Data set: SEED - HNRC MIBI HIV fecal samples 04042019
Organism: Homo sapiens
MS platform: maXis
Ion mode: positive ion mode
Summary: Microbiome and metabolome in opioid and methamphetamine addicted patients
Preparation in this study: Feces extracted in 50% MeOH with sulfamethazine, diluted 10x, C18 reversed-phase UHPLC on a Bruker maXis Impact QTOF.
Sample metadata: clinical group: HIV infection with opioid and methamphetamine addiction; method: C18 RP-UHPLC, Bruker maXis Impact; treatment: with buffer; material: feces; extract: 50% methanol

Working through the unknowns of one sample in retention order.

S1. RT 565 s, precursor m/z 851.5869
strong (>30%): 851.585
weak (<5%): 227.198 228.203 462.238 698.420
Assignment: Best ion formula, uncertain: C46H84NaO12+. Another ion of the same compound would help confirm this.

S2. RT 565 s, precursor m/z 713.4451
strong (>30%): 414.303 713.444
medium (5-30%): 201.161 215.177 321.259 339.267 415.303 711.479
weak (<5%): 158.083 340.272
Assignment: Best ion formula, uncertain: C36H66NaO12+. Another ion of the same compound would help confirm this.

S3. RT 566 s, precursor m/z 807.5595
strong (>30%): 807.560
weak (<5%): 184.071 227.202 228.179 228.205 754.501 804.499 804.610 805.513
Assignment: The ion is C44H80NaO11+. Another ion of the same compound would help confirm this.
